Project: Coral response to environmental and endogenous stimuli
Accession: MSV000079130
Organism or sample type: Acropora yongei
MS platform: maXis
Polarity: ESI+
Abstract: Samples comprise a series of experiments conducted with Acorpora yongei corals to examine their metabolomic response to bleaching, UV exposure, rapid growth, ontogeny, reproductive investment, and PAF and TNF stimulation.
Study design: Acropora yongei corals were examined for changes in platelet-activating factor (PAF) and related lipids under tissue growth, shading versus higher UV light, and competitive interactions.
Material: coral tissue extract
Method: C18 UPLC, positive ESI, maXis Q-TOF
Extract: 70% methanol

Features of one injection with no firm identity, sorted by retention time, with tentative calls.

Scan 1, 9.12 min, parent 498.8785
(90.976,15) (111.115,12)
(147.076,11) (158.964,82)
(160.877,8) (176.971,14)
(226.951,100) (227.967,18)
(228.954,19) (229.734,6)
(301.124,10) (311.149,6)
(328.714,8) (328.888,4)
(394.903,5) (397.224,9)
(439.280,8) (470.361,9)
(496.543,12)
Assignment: Likely inorganic or metal-containing ion. (p = 0.80)

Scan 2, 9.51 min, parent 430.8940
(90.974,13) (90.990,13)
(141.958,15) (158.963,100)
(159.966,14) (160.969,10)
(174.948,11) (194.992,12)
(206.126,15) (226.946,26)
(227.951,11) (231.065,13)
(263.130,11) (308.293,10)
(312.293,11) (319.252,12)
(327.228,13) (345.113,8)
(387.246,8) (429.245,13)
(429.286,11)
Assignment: Likely inorganic or metal-containing ion. This scan alone may not settle the call. (p = 0.77)

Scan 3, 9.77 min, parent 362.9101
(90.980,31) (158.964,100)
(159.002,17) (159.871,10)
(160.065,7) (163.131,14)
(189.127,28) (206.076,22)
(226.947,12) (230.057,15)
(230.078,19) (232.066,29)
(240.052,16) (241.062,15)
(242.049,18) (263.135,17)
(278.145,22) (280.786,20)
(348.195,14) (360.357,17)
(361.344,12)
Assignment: Likely inorganic or metal-containing ion. This scan alone may not settle the call. (p = 0.66)

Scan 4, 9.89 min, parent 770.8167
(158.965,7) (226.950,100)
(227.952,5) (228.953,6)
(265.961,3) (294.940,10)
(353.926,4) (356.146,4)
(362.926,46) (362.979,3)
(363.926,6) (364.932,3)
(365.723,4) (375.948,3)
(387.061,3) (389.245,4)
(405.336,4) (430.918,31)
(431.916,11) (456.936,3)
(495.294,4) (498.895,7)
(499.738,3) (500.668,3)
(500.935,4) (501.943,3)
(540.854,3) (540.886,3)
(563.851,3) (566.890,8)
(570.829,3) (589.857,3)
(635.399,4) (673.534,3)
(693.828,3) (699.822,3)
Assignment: Probably not a sample metabolite as such: salt cluster ion, C9H11O22PNa10K+. (p = 0.65)

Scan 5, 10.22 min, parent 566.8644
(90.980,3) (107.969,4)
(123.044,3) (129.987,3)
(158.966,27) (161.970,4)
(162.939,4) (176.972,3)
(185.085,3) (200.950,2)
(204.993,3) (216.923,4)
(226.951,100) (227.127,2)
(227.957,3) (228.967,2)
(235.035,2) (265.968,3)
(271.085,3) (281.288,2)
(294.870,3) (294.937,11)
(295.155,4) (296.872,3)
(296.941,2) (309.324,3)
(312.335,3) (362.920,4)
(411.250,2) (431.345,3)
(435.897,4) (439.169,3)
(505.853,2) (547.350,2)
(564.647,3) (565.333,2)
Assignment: Likely inorganic or metal-containing ion. (p = 0.80)

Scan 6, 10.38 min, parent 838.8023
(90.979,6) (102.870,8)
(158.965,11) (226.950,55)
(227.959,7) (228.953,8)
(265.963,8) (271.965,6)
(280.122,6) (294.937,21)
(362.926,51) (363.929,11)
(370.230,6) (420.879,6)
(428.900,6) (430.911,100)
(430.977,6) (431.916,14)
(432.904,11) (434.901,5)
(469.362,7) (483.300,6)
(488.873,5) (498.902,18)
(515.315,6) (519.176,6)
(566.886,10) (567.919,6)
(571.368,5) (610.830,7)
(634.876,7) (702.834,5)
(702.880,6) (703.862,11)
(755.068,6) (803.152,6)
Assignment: Probably not a sample metabolite as such: salt cluster ion, C9H11N2O25Na11K+. (p = 0.71)

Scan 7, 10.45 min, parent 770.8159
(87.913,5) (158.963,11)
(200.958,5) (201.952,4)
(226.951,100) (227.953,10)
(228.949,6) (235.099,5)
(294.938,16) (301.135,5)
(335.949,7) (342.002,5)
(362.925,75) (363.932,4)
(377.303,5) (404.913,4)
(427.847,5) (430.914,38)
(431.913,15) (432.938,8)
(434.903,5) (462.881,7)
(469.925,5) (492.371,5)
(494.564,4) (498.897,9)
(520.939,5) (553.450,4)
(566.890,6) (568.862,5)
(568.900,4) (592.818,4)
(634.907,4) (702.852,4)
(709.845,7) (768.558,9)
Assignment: Probably not a sample metabolite as such: salt cluster ion, C9H11O22PNa10K+. (p = 0.65)

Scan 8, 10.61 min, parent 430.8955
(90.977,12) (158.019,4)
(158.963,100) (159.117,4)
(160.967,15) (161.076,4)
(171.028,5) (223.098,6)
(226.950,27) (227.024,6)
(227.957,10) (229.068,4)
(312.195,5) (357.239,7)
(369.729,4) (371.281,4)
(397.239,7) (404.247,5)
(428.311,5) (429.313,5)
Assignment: Likely inorganic or metal-containing ion. (p = 0.80)

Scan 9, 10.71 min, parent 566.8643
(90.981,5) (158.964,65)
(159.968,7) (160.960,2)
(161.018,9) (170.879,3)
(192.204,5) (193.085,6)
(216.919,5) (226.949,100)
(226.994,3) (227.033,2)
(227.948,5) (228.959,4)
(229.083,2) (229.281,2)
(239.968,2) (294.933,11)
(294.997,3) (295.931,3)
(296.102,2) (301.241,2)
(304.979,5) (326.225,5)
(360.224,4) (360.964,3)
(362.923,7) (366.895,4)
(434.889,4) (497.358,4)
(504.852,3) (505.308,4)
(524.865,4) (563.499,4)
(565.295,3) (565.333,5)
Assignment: Likely inorganic or metal-containing ion. (p = 0.80)

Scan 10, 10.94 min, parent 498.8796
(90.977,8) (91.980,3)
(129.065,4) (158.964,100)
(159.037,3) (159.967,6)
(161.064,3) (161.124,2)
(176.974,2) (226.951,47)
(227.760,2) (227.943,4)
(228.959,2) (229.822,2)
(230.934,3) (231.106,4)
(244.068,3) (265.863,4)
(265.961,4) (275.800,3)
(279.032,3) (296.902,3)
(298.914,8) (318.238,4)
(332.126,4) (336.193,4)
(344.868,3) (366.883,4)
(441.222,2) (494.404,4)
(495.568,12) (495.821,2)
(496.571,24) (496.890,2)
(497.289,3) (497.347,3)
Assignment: Likely inorganic or metal-containing ion. (p = 0.80)

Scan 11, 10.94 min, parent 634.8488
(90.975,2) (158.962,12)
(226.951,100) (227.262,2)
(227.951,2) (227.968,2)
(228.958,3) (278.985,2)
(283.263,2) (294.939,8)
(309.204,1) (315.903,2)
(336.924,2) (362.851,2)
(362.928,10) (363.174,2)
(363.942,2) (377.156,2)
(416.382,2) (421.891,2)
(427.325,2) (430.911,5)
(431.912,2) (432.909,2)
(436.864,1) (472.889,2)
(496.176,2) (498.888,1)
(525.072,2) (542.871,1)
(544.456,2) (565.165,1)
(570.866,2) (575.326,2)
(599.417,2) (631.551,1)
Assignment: Likely inorganic or metal-containing ion. (p = 0.80)

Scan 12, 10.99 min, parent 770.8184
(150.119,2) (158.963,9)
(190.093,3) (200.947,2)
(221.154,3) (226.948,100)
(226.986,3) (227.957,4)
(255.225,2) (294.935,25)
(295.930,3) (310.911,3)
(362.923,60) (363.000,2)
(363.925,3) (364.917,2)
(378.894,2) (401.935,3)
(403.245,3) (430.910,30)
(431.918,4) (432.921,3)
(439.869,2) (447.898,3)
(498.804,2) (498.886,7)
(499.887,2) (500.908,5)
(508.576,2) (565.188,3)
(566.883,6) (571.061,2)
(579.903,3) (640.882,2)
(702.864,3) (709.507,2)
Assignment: Probably not a sample metabolite as such: salt cluster ion, C9H11O22PNa10K+. (p = 0.65)

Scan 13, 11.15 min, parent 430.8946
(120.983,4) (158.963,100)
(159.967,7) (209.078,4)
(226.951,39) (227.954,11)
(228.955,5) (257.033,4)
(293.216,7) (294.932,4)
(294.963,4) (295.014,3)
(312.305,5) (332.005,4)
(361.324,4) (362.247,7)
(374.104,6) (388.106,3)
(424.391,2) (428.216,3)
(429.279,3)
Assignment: Likely inorganic or metal-containing ion. (p = 0.80)

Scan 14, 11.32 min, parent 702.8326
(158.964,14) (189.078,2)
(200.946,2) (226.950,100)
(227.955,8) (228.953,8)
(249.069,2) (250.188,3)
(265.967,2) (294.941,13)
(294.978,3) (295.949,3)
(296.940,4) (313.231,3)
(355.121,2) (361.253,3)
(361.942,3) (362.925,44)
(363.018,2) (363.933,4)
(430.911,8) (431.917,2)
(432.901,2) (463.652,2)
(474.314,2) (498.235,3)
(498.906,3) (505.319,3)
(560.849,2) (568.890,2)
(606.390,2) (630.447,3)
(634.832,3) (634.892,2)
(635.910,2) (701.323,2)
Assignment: Probably not a sample metabolite as such: salt cluster ion, C7H9N2O21Na9K+. (p = 0.57)

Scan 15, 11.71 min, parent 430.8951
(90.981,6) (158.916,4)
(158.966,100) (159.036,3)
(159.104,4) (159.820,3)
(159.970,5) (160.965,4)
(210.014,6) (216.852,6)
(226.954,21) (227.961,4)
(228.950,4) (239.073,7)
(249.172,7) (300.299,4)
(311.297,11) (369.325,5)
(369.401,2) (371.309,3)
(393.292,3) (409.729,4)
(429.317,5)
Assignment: Likely inorganic or metal-containing ion. (p = 0.80)

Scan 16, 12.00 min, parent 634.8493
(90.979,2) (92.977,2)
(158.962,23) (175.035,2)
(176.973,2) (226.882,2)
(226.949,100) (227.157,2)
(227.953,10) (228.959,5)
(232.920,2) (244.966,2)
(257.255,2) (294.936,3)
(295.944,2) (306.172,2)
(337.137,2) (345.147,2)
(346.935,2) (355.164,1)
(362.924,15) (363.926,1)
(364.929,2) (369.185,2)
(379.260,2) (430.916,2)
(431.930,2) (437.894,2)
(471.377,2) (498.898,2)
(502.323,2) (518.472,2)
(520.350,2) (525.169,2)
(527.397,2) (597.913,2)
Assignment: Likely inorganic or metal-containing ion. (p = 0.80)
